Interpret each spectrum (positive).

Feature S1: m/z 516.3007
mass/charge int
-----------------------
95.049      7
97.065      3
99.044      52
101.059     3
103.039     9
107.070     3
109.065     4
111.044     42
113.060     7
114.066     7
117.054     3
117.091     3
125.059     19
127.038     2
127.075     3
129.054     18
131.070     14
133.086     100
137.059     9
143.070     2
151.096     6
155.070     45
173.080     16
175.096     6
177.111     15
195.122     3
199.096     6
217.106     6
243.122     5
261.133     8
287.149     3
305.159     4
Likely formula C22H42O12 ([M+NH4]+, ion C22H46NO12+). Retention time: 182 s.
Structure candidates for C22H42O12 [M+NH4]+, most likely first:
  0.11 OCCOCCOCCOCCOC1COC2C(OCCOCCOCCOCCO)COC12
  0.05 O=C(CCCCC(=O)OCCOCCOCCOCCO)OCCOCCOCCOCCO
  0.84 none of these
Peaks:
  95.049 C6H7O+
  99.044 C5H7O2+
  103.039 C4H7O3+
  109.065 C7H9O+
  111.044 C6H7O2+
  113.060 C6H9O2+
  125.059 C7H9O2+
  129.054 C6H9O3+
  131.070 C6H11O3+
  133.086 C6H13O3+
  137.059 C8H9O2+
  151.096 C6H15O4+
  155.070 C8H11O3+
  173.080 C8H13O4+
  175.096 C8H15O4+
  177.111 C8H17O4+
  199.096 C10H15O4+
  217.106 C10H17O5+
  243.122 C12H19O5+
  261.133 C12H21O6+

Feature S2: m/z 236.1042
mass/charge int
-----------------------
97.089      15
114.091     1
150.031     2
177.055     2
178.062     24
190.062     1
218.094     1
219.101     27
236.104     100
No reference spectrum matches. Candidate ion formulas, none certain: C9H19NO4P+ (100% of fragment height); C14H15NNaO+ (100% of fragment height). Retention time: 183 s.

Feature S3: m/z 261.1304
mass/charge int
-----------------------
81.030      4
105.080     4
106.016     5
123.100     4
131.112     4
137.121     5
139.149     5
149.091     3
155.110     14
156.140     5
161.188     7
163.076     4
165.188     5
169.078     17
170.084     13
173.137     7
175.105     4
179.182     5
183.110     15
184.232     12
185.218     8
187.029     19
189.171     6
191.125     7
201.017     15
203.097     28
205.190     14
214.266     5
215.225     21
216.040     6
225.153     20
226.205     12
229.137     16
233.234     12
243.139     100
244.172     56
Ion formula C10H22NaO6+; adduct and structure open. This ion alone may not settle the call. Retention time: 185 s.

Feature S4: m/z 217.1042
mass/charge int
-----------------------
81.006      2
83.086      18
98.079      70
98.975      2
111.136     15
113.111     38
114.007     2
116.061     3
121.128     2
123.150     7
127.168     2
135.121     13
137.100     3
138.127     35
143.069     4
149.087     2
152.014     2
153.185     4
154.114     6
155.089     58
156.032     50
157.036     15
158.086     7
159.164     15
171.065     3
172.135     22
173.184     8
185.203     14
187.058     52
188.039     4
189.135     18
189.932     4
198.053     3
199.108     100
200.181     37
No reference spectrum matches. No confident formula. Retention time: 186 s.

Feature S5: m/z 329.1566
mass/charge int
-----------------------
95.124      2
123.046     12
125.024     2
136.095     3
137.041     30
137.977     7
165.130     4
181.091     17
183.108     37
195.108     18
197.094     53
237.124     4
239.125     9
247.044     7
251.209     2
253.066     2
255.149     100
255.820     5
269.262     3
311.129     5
Ion formula probably C14H26NaO7+. This scan alone may not settle the call. Some main peaks are unassigned, so the spectrum may be mixed. Retention time: 187 s.

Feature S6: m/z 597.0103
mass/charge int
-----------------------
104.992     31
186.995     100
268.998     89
Reads as salt cluster ion (C14H21O14Na8+). Retention time: 189 s.

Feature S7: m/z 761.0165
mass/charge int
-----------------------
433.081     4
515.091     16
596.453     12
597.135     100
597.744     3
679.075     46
Reads as salt cluster ion (C18H27O18Na10+). This scan alone may not settle the call. Retention time: 190 s.

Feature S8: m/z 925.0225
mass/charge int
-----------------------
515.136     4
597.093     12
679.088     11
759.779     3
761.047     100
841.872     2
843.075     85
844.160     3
Reads as salt cluster ion (C22H33O22Na12+). This scan alone may not settle the call. Retention time: 192 s.

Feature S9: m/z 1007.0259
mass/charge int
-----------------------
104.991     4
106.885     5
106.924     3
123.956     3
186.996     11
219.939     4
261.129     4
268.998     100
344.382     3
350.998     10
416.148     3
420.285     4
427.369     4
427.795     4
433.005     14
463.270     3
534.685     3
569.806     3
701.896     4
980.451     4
Reads as salt cluster ion (C24H36O24Na13+). Retention time: 192 s.

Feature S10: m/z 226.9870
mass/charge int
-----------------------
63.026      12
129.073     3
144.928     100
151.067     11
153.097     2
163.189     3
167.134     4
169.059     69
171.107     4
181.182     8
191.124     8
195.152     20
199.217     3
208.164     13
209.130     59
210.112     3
Reads as salt cluster ion (C4H7O5Na4+). This scan alone may not settle the call. Retention time: 196 s.

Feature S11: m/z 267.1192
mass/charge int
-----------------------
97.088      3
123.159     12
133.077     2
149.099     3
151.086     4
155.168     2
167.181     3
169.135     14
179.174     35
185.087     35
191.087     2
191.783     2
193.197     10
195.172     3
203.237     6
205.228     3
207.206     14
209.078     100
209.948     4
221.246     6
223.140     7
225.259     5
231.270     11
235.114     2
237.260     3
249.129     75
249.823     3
Ion formula C12H20NaO5+; adduct and structure open. This scan alone may not settle the call. Some main peaks are unassigned, so the spectrum may be mixed. Retention time: 197 s.

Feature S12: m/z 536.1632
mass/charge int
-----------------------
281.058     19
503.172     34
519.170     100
Reads as siloxane background ion. This scan alone may not settle the call. Retention time: 198 s.

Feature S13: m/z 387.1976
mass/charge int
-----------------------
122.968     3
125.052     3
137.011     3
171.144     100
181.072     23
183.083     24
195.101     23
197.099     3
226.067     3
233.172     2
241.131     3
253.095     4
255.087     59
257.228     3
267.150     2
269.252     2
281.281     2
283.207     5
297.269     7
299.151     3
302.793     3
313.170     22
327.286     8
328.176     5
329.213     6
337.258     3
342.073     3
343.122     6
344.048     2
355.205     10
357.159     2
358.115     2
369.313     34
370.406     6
Ion formula probably C17H32NaO8+. This scan alone may not settle the call. Some main peaks are unassigned, so the spectrum may be mixed. Retention time: 200 s.

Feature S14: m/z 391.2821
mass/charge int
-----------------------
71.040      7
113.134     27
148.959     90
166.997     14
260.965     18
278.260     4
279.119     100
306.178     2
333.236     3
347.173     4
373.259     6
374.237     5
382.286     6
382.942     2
Ion formula probably C24H39O4+. This scan alone may not settle the call. Some main peaks are unassigned, so the spectrum may be mixed. Retention time: 205 s.

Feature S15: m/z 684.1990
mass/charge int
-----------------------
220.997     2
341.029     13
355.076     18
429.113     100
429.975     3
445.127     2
Reads as siloxane background ion. This scan alone may not settle the call. Retention time: 206 s.

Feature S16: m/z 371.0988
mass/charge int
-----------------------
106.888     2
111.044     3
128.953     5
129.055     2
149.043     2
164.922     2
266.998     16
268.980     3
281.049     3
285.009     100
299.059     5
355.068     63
Reads as siloxane background ion. This scan alone may not settle the call. Retention time: 214 s.

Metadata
Organism or sample type: Homo sapiens
MS platform: LTQ Orbitrap Velos
Preparation in this study: MPLEx chloroform/methanol extraction of cells, lipid (organic) phase dried; LC-MS/MS lipidomics in positive mode on a C18 HSS T3 column, LTQ Orbitrap Velos.
Run details: material: primary lung fibroblasts; method: lipidomics LC-MS/MS, HSST3 column, positive mode; treatment: mock infection (control); time: 36 h
Project: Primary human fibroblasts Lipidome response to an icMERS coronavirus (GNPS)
